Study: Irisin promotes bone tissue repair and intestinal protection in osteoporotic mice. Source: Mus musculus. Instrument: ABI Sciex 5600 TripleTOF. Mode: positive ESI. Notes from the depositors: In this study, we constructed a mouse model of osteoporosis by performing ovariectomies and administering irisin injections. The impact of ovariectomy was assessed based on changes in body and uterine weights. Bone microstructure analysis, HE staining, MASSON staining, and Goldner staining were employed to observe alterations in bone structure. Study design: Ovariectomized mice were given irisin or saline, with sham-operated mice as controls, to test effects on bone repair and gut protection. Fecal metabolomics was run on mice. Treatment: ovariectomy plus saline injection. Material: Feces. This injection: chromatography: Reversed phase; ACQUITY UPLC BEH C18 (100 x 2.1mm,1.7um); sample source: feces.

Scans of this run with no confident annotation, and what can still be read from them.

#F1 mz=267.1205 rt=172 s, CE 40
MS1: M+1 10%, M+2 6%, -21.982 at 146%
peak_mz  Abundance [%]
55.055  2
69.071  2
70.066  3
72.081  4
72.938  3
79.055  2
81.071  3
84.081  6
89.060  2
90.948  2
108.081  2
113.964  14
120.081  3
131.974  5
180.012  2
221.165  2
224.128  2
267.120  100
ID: Low-mass fragments fit 120.081 C8H10N+, 108.081 C7H10N+, 89.060 C4H9O2+, 84.081 C5H10N+, 81.071 C6H9+, 79.055 C6H7+, 72.081 C4H10N+, 70.066 C4H8N+, 69.071 C5H9+, 55.055 C4H7+. Commonly read as 120.081 (phenylalanine immonium), 84.081 (lysine or pipecolate immonium), 70.066 (proline immonium), though other structures fit.

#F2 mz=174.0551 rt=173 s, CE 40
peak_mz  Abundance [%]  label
86.097  19
128.050  10  C9H6N+ loss of CH2O2
128.107  6
132.044  7  C8H6NO+ loss of C2H2O
146.060  100  C9H8NO+ loss of CO
147.064  4
ID: Likely formula C10H7NO2 ([M+H]+, ion C10H8NO2+). The spectrum may be mixed.
Structure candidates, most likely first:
- N-Phenylmaleimide, O=C1C=CC(=O)N1c1ccccc1 as [M+H]+ 0.09
- (2-oxo-2,3-dihydro-1H-indol-3-yl)acetic acid, O=C(O)CC1C(O)=Nc2ccccc21 as [M+H-H2O]+ 0.06
- none of these 0.85

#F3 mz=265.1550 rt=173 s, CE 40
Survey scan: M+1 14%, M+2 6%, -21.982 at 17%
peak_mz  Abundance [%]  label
55.055  10  C4H7+
72.082  100  C4H10N+
120.081  18  C8H10N+
150.079  6
151.087  3
166.087  13  C9H12NO2+ loss of C5H9NO
265.154  17  C14H21N2O3+ precursor
ID: Likely Valylphenylalanine, CC(C)C(N)C(=O)NC(Cc1ccccc1)C(=O)O or a close isomer (C14H20N2O3, [M+H]+). Likely class: Carboxylic acids and derivatives.
Structure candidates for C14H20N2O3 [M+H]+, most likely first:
- Valylphenylalanine, CC(C)C(N)C(=O)NC(Cc1ccccc1)C(=O)O 0.76
- none of these 0.24

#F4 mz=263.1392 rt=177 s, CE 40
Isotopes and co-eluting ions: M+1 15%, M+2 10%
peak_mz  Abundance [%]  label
56.050  2  C3H6N+
69.071  2  C5H9+
70.066  3  C4H8N+
79.055  1  C6H7+
81.070  1  C6H9+
84.081  2  C5H10N+
86.097  2  C5H12N+
91.055  2  C7H7+
104.053  3
116.071  2  C5H10NO2+
120.081  3  C8H10N+
148.063  5  C8H8N2O+•
149.071  30  C8H9N2O+
161.071  9  C9H9N2O+
175.087  3  C10H11N2O+ loss of C4H8O2
206.069  2
207.077  2  C10H11N2O3+ loss of C4H8
263.139  100  C14H19N2O3+ precursor
ID: Tentative composition C14H19N2O3+. The call may need more than this one scan.

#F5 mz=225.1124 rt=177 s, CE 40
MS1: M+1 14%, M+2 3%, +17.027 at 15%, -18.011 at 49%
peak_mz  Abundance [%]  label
67.055  8  C5H7+
79.055  7  C6H7+
84.081  7
91.055  34  C7H7+
93.070  6  C7H9+
105.070  9  C8H9+
117.070  10  C9H9+
119.086  100  C9H11+
125.060  10  C7H9O2+
133.101  24  C10H13+ loss of C2H4O4
137.096  27  C9H13O+ loss of C3H4O3
147.081  7  C10H11O+ loss of C2H6O3
161.096  31  C11H13O+ loss of CH2O2 + H2O
165.091  24
179.071  6  C10H11O3+ loss of C2H6O
179.106  32
180.101  8
189.091  8
ID: Likely formula C12H16O4 ([M+H]+, ion C12H17O4+).

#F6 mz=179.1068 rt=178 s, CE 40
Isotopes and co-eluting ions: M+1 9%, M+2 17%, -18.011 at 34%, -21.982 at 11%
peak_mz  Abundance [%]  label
67.055  3
79.055  4  C6H7+
91.055  41  C7H7+ loss of C4H8O2
105.070  10  C8H9+ loss of C3H6O2
117.070  6  C9H9+ loss of C2H6O2
119.086  100  C9H11+ loss of C2H4O2
120.089  5
123.092  12
133.101  26  C10H13+ loss of CH2O2
137.096  12  C9H13O+ loss of C2H2O
152.107  3
161.096  11  C11H13O+ loss of H2O
179.106  15  C11H15O2+ precursor
ID: Likely formula C11H14O2 ([M+H]+, ion C11H15O2+).

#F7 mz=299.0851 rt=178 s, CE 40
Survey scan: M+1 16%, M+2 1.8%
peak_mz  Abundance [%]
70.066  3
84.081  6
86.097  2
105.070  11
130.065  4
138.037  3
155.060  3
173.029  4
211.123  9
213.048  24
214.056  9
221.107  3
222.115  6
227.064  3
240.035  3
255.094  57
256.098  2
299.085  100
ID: Tentative composition C16H15N2O2S+.

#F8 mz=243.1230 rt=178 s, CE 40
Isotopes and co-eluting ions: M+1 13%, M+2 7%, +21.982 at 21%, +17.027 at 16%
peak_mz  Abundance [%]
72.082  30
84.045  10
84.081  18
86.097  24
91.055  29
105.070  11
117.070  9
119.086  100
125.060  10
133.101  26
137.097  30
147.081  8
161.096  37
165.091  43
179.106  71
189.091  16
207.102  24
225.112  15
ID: Precursor loses 2 H2O to 207.102, 3 H2O to 189.091. Low-mass fragments fit 137.097 C9H13O+, 133.101 C10H13+, 119.086 C9H11+, 105.070 C8H9+, 91.055 C7H7+, 86.097 C5H12N+, 84.081 C5H10N+, 84.045 C4H6NO+, 72.082 C4H10N+. Commonly read as 91.055 (benzyl or tropylium), 86.097 (leucine or isoleucine immonium), 84.081 (lysine or pipecolate immonium), though other structures fit.

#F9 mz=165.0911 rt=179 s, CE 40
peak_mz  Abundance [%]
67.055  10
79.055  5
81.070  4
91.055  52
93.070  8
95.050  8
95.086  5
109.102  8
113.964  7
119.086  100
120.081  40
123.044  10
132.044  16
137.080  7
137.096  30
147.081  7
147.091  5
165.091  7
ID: Precursor loses CO to 137.096, CH2O2 to 119.086. Low-mass fragments fit 137.096 C9H13O+, 123.044 C7H7O2+, 120.081 C8H10N+, 119.086 C9H11+, 109.102 C8H13+, 95.050 C6H7O+, 93.070 C7H9+, 91.055 C7H7+, 67.055 C5H7+. Commonly read as 120.081 (phenylalanine immonium), 91.055 (benzyl or tropylium), though other structures fit. The spectrum may be mixed.

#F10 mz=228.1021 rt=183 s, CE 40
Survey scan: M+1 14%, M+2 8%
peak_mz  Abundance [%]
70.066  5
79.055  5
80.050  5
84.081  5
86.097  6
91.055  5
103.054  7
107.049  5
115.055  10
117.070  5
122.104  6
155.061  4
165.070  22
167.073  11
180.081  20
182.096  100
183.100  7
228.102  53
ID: Likely formula C14H13NO2 ([M+H]+, ion C14H14NO2+).

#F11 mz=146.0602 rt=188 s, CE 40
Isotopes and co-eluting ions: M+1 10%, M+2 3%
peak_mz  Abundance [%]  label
128.050  20  C9H6N+ loss of H2O
129.053  1
146.060  100  C9H8NO+ precursor
ID: Ion formula C9H8NO+; adduct and structure open. This scan alone may not settle the call.

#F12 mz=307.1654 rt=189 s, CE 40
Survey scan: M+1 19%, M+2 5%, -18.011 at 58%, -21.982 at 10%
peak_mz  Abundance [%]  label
81.071  3
84.081  5  C5H10N+
93.070  3
124.076  10  C7H10NO+
126.092  5  C7H12NO+
136.076  52  C8H10NO+
138.091  46  C8H12NO+
152.071  14  C8H10NO2+
164.071  100  C9H10NO2+
170.081  5  C8H12NO3+
182.082  23  C9H12NO3+
289.154  6
307.165  7  C16H23N2O4+ precursor
ID: Tentative composition C16H23N2O4+.

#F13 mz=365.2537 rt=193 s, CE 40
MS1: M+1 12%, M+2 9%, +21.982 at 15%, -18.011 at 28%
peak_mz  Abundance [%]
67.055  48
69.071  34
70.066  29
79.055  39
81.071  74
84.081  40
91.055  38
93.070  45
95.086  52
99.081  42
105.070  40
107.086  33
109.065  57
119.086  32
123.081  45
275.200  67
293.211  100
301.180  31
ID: Low-mass fragments fit 123.081 C8H11O+, 119.086 C9H11+, 109.065 C7H9O+, 107.086 C8H11+, 105.070 C8H9+, 99.081 C6H11O+, 95.086 C7H11+, 93.070 C7H9+, 91.055 C7H7+, 84.081 C5H10N+, 81.071 C6H9+, 79.055 C6H7+, 70.066 C4H8N+, 69.071 C5H9+, 67.055 C5H7+. Commonly read as 91.055 (benzyl or tropylium), 84.081 (lysine or pipecolate immonium), 70.066 (proline immonium), though other structures fit.

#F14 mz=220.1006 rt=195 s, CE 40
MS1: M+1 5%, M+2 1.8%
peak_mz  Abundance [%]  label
56.050  48  C3H6N+
61.011  24  C2H5S+
69.071  17  C5H9+
71.050  22  C4H7O+
81.070  16  C6H9+
93.070  15  C7H9+
104.053  100  C4H10NS+
105.070  25  C8H9+
119.086  34  C9H11+
126.091  16  C7H12NO+ loss of C2H6O2S
133.032  44  C5H9O2S+ loss of C4H9NO
133.101  16
150.059  95  C5H12NO2S+ loss of C4H6O
159.117  21
161.132  24
172.097  32  C8H14NO3+ loss of CH4S
176.143  16
205.159  59
ID: Tentative composition C9H18NO3S+. Likely class: Carboxylic acids and derivatives.
Structure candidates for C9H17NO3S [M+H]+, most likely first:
- Met-C4:0, CCCC(=O)NC(CCSC)C(=O)O 0.16
- 2-(2-methylpropanoylamino)-4-methylsulfanylbutanoic acid, CSCCC(NC(=O)C(C)C)C(=O)O (in silico) 0.06
- none of these 0.78

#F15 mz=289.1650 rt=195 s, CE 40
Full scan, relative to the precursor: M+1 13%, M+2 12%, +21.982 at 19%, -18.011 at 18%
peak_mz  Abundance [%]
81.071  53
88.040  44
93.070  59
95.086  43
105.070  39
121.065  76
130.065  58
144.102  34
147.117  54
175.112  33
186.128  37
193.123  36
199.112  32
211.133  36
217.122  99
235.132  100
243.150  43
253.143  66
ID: Low-mass fragments fit 144.102 C7H14NO2+, 130.065 C9H8N+, 95.086 C7H11+, 93.070 C7H9+, 88.040 C3H6NO2+, 81.071 C6H9+. Commonly read as 130.065 (indole methylene), though other structures fit.

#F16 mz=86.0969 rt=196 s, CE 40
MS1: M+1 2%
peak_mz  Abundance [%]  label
56.050  3  C3H6N+ loss of C2H6
57.058  7
58.066  9  C3H8N+ loss of C2H4
68.050  3
68.058  1
69.034  10
69.071  28  C5H9+ loss of NH3
86.097  100  C5H12N+ precursor
ID: Likely formula C5H11N ([M+H]+, ion C5H12N+).

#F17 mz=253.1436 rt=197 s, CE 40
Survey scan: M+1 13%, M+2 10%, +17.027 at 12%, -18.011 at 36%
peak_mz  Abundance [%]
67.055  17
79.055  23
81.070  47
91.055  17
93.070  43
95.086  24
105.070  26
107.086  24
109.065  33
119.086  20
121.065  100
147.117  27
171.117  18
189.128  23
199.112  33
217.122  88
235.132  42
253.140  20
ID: Precursor loses 2 H2O to 217.122, 3 H2O to 199.112, CH2O2 + H2O to 189.128, C6H10O4 to 107.086. Low-mass fragments fit 121.065 C8H9O+, 119.086 C9H11+, 109.065 C7H9O+, 107.086 C8H11+, 105.070 C8H9+, 95.086 C7H11+, 93.070 C7H9+, 91.055 C7H7+, 81.070 C6H9+, 79.055 C6H7+, 67.055 C5H7+. Commonly read as 91.055 (benzyl or tropylium), though other structures fit.

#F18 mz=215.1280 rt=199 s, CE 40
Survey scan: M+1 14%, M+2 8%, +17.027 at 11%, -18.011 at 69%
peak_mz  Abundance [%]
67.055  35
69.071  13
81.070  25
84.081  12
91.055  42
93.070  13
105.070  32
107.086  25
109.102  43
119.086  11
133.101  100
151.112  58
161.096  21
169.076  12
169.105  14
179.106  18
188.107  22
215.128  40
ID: Precursor loses 3 H2O to 161.096, CH2O2 + H2O to 151.112, C6H10O4 to 69.071. Low-mass fragments fit 109.102 C8H13+, 107.086 C8H11+, 93.070 C7H9+, 84.081 C5H10N+, 81.070 C6H9+, 69.071 C5H9+, 67.055 C5H7+.

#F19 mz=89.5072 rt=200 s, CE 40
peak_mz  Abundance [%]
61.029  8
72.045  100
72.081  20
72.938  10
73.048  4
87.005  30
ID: Not annotated. The spectrum may be mixed.

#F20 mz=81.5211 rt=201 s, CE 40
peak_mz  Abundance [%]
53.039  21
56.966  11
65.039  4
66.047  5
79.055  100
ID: Unassigned. The spectrum may be mixed.

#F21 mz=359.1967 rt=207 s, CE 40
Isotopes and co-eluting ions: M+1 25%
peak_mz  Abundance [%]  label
70.066  9  C4H8N+
81.070  9  C6H9+
84.081  14  C5H10N+
93.070  9  C7H9+
105.070  12  C8H9+
130.065  18  C9H8N+
144.081  72  C10H10N+
146.060  12  C9H8NO+
168.081  29  C12H10N+
180.081  38  C13H10N+
182.096  12
188.071  10  C11H10NO2+
196.076  15  C13H10NO+
282.148  12
286.181  30  C18H24NO2+ loss of C2H3NO2
324.158  14
342.171  100  C20H24NO4+ loss of NH3
359.197  38  C20H27N2O4+ precursor
ID: Likely formula C20H26N2O4 ([M+H]+, ion C20H27N2O4+).
Structure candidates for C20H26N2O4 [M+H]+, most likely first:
- O=C(O)CCCCCCCC1NC(C(=O)O)Cc2c1[nH]c1ccccc21 (in silico) 0.15
- none of these 0.85

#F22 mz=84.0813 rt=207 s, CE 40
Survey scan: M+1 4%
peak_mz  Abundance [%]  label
55.055  2  C4H7+ loss of CH3N
56.050  29  C3H6N+ loss of C2H4
57.071  2  C4H9+ loss of HCN
65.039  1
67.055  17  C5H7+ loss of NH3
69.058  4
82.066  1
84.081  100  C5H10N+ precursor
ID: Likely formula C5H9N ([M+H]+, ion C5H10N+).

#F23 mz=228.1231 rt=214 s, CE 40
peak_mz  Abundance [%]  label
55.055  11  C4H7+
67.055  5  C5H7+
69.071  8  C5H9+
81.071  5  C6H9+
82.066  13  C5H8N+
83.086  6  C6H11+
84.081  21  C5H10N+
112.094  7
126.091  4  C7H12NO+
127.063  8
138.110  6
140.071  7  C7H10NO2+ loss of C4H8O2
140.107  5  C8H14NO+ loss of C3H4O3
164.107  5  C10H14NO+ loss of CH2O2 + H2O
173.149  8
182.118  100  C10H16NO2+ loss of CH2O2
187.146  6
196.151  6
ID: Likely formula C11H17NO4 ([M+H]+, ion C11H18NO4+). Likely class: Carboxylic acids and derivatives. The spectrum may be mixed.

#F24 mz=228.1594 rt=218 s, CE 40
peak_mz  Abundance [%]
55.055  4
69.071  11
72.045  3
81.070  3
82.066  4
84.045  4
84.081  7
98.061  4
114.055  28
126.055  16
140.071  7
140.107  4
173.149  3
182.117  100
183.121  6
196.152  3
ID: Tentative composition C12H22NO3+. The spectrum may be mixed.

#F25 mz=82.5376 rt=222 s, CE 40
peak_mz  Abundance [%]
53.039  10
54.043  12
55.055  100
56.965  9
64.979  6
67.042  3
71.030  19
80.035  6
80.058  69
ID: Unknown.
